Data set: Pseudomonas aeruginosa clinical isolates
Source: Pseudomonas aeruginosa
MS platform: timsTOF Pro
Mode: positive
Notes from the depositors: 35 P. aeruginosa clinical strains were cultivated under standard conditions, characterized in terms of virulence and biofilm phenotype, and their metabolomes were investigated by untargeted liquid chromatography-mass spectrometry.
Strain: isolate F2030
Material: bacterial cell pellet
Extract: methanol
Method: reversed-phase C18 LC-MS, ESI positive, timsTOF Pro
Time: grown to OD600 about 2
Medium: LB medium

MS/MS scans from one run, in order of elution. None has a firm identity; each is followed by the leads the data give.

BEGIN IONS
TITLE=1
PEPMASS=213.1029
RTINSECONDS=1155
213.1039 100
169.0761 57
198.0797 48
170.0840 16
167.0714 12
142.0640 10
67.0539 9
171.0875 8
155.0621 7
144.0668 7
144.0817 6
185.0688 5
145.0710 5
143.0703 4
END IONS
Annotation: Low-mass fragments fit 67.0539 C5H7+. Formula: undetermined. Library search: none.

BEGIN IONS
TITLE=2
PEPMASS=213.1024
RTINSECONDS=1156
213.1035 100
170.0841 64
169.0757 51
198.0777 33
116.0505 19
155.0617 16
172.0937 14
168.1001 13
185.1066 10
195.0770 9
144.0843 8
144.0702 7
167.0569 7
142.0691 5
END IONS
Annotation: Tentatively Harmine, COc1ccc2c(c1)[nH]c1c(C)nccc12 (C13H12N2O, [M+H]+). A better scan would help confirm this. Confidence 0.63.
Chance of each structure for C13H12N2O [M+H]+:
0.63 Harmine, COc1ccc2c(c1)[nH]c1c(C)nccc12
0.11 4-Methoxy-1-methyl-9h-pyrido[3,4-b]indole, COc1cnc(C)c2[nH]c3ccccc3c12
0.07 6-Methoxyharman, COc1ccc2[nH]c3c(C)nccc3c2c1
0.19 other
Assigned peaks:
m/z 213.1035 C13H13N2O+ (precursor)
m/z 185.1066 C12H13N2+ (loss of CO)
m/z 170.0841 C11H10N2+•
m/z 169.0757 C11H9N2+ (loss of C2H4O)
m/z 116.0505 C8H6N+ (loss of C5H7NO)

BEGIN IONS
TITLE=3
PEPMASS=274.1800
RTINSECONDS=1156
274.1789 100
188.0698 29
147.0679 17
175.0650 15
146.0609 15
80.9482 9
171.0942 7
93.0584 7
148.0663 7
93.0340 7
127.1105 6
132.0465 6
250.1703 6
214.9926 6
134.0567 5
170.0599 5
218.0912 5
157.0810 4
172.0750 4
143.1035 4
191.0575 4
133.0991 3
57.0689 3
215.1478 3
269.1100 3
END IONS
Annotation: Ion C17H24NO2+, likely [M+H]+ of C17H23NO2; structure open.

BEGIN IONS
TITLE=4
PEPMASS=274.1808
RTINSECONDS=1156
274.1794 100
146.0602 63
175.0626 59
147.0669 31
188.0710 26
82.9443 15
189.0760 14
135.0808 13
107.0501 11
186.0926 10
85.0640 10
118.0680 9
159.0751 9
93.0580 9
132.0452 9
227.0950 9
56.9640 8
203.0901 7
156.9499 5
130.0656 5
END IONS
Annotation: Ion C17H24NO2+, likely [M+H]+ of C17H23NO2; structure open. Confidence 0.89.
Assigned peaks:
m/z 274.1794 C17H24NO2+ (precursor)
m/z 188.0710 C11H10NO2+ (loss of C6H14)
m/z 175.0626 C10H9NO2+•
m/z 146.0602 C9H8NO+ (loss of C8H16O)
m/z 135.0808 C9H11O+ (loss of C8H13NO)
m/z 132.0452 C8H6NO+ (loss of C9H18O)
m/z 130.0656 C9H8N+ (loss of C8H16O2)
m/z 107.0501 C7H7O+ (loss of C10H17NO)
m/z 93.0580 C6H7N+•
m/z 85.0640 C5H9O+ (loss of C12H15NO)

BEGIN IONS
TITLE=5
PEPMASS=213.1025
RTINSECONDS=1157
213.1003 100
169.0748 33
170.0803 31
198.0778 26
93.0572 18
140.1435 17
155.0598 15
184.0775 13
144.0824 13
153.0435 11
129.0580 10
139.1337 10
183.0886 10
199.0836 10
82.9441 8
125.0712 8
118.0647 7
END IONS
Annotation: Low-mass fragments fit 118.0647 C8H8N+. Formula: undetermined. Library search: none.

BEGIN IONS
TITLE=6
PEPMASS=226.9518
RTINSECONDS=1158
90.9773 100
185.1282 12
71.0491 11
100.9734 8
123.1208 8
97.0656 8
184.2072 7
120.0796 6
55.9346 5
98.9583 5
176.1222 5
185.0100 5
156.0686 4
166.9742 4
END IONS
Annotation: Reads as salt cluster ion (C3HO4F3Na3+). A better scan would help confirm this. Confidence 0.95.

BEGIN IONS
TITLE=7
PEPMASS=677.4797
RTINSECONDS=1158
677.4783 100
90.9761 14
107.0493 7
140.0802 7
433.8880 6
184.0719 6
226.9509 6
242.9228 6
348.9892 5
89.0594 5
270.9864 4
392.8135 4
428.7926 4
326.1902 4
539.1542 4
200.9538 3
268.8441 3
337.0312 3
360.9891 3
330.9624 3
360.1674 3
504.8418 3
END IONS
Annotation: Low-mass fragments fit 107.0493 C7H7O+, 89.0594 C4H9O2+. Often a marker: 89.0594 (polyethylene glycol unit); isomers are possible. Formula: undetermined. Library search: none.

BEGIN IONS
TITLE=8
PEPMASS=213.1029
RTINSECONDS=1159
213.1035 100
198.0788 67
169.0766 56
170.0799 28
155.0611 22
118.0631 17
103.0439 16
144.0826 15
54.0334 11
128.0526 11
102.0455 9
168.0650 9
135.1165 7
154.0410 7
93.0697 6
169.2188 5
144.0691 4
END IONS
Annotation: Ion C13H13N2O+, likely [M+H]+ of C13H12N2O; structure open. A better scan would help confirm this. Confidence 0.88.
Chance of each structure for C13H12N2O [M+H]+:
0.39 Harmine, COc1ccc2c(c1)[nH]c1c(C)nccc12
0.16 6-Methoxyharman, COc1ccc2[nH]c3c(C)nccc3c2c1
0.04 7-methoxy-4-methyl-3H-pyrrolo[2,3-c]quinoline, COc1ccc2c(c1)nc(C)c1[nH]ccc12
0.03 7-methoxy-1-methyl-5H-pyrido[4,3-b]indole, COc1ccc2c(c1)[nH]c1ccnc(C)c12
0.38 other
Assigned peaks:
m/z 213.1035 C13H13N2O+ (precursor)
m/z 198.0788 C12H10N2O+•
m/z 169.0766 C11H9N2+ (loss of C2H4O)
m/z 155.0611 C10H7N2+ (loss of C3H6O)
m/z 154.0410 C11H6O+•
m/z 102.0455 C8H6+•
m/z 93.0697 C7H9+ (loss of C6H4N2O)
m/z 54.0334 C3H4N+ (loss of C10H9NO)

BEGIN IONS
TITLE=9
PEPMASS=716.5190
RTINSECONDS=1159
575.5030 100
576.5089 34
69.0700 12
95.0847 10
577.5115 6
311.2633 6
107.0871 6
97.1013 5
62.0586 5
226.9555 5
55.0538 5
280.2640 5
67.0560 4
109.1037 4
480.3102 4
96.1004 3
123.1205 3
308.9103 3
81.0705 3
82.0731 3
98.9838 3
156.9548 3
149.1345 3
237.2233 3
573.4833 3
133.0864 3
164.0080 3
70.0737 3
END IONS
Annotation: Low-mass fragments fit 97.1013 C7H13+, 69.0700 C5H9+. Formula: undetermined. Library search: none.

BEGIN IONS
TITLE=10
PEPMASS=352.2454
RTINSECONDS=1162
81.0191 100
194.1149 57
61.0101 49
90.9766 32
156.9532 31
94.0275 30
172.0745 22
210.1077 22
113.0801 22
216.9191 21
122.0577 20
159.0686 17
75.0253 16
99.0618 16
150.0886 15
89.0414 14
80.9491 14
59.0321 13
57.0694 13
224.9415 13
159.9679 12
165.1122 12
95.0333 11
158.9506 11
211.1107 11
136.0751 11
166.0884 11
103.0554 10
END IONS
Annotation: Ion formula probably C18H35NNaO4+.

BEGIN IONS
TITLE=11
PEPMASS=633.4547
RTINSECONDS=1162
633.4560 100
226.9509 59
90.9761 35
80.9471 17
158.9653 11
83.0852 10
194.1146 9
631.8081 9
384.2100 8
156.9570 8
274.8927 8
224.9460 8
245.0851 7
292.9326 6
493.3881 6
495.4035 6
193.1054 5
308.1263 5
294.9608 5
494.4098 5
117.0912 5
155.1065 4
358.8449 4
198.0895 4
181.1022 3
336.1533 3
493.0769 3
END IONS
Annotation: Low-mass fragments fit 155.1065 C9H15O2+, 117.0912 C6H13O2+, 83.0852 C6H11+. Formula: undetermined. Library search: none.

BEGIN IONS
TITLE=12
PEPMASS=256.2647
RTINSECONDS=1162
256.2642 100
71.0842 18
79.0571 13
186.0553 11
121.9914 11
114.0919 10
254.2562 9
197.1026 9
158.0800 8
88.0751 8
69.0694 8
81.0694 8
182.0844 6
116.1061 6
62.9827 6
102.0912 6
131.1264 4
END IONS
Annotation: Ion formula probably C16H34NO+. A better scan would help confirm this.

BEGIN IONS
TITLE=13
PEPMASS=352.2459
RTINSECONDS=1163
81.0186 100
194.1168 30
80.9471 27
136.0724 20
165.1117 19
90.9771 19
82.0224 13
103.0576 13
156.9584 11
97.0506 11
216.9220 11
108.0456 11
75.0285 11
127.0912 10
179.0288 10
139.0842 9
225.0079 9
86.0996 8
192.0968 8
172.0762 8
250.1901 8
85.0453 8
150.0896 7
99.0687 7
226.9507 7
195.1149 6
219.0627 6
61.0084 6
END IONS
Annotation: Ion formula probably C18H35NNaO4+. A better scan would help confirm this.

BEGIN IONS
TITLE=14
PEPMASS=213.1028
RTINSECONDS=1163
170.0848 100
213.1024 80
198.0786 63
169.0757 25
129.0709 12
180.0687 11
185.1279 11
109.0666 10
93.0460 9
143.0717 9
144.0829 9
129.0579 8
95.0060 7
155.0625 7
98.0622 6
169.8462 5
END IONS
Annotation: Tentatively Harmine, COc1ccc2c(c1)[nH]c1c(C)nccc12 (C13H12N2O, [M+H]+). A better scan would help confirm this. Confidence 0.62.
Chance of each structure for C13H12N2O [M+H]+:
0.62 Harmine, COc1ccc2c(c1)[nH]c1c(C)nccc12
0.11 4-Methoxy-1-methyl-9h-pyrido[3,4-b]indole, COc1cnc(C)c2[nH]c3ccccc3c12
0.07 6-Methoxyharman, COc1ccc2[nH]c3c(C)nccc3c2c1
0.20 other
Assigned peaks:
m/z 213.1024 C13H13N2O+ (precursor)
m/z 198.0786 C12H10N2O+•
m/z 180.0687 C12H8N2+•
m/z 170.0848 C11H10N2+•
m/z 169.0757 C11H9N2+ (loss of C2H4O)
m/z 129.0709 C10H9+ (loss of C3H4N2O)

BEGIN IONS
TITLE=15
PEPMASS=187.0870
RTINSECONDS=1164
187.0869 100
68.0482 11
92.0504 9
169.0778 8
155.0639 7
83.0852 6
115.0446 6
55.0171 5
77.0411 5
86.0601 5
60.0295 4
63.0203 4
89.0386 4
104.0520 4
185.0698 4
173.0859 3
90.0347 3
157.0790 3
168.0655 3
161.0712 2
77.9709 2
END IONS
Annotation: Composition C11H11N2O+; not identified further. A better scan would help confirm this.

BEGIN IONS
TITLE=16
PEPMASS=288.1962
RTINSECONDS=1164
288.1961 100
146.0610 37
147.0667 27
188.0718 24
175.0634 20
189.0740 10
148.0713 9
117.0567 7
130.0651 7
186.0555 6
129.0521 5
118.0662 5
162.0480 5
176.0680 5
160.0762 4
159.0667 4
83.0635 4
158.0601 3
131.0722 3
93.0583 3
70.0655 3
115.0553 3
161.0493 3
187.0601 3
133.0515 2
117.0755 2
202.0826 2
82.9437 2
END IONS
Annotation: Composition C18H26NO2+; not identified further. A better scan would help confirm this.

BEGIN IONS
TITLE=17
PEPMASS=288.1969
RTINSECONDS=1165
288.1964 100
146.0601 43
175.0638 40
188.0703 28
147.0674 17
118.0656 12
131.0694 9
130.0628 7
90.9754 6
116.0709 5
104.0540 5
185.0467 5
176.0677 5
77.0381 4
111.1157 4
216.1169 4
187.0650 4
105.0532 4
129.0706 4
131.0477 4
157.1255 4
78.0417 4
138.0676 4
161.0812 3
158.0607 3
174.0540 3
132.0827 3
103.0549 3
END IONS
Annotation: Composition C18H26NO2+; not identified further. A better scan would help confirm this. Confidence 0.92.
Assigned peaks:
m/z 288.1964 C18H26NO2+ (precursor)
m/z 188.0703 C11H10NO2+ (loss of C7H16)
m/z 175.0638 C10H9NO2+•
m/z 158.0607 C10H8NO+ (loss of C8H18O)
m/z 147.0674 C9H9NO+•
m/z 146.0601 C9H8NO+ (loss of C9H18O)
m/z 129.0706 C10H9+ (loss of C8H17NO2)
m/z 118.0656 C8H8N+ (loss of C10H18O2)
m/z 116.0709 C5H10NO2+ (loss of C13H16)
m/z 103.0549 C8H7+ (loss of C10H19NO2)
m/z 77.0381 C6H5+

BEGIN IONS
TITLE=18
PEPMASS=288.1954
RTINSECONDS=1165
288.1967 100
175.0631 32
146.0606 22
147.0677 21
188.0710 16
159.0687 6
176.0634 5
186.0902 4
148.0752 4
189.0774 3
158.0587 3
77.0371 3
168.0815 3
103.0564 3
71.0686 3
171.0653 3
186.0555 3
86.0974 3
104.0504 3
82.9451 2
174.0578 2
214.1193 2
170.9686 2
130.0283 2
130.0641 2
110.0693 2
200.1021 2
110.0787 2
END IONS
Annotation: Ion formula probably C18H26NO2+. A better scan would help confirm this. Confidence 0.89.
Assigned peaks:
m/z 288.1967 C18H26NO2+ (precursor)
m/z 188.0710 C11H10NO2+ (loss of C7H16)
m/z 175.0631 C10H9NO2+•
m/z 159.0687 C10H9NO+•
m/z 148.0752 C9H10NO+ (loss of C9H16O)
m/z 147.0677 C9H9NO+•
m/z 146.0606 C9H8NO+ (loss of C9H18O)
m/z 104.0504 C7H6N+ (loss of C11H20O2)
m/z 86.0974 C5H12N+

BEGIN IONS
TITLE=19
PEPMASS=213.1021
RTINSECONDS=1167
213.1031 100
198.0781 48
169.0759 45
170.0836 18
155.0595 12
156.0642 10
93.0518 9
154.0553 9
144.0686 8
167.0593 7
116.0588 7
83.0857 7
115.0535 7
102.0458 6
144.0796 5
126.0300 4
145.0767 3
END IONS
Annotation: [M+H]+ of C13H12N2O, probably Harmine, COc1ccc2c(c1)[nH]c1c(C)nccc12. Likely class: Harmala alkaloids. Confidence 0.83.
Chance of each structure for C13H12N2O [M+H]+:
0.83 Harmine, COc1ccc2c(c1)[nH]c1c(C)nccc12
0.17 other
Assigned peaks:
m/z 213.1031 C13H13N2O+ (precursor)
m/z 198.0781 C12H10N2O+•
m/z 170.0836 C11H10N2+•
m/z 169.0759 C11H9N2+ (loss of C2H4O)
m/z 155.0595 C10H7N2+ (loss of C3H6O)
m/z 145.0767 C9H9N2+ (loss of C4H4O)
m/z 144.0686 C9H8N2+•
m/z 115.0535 C9H7+ (loss of C4H6N2O)
m/z 102.0458 C8H6+•
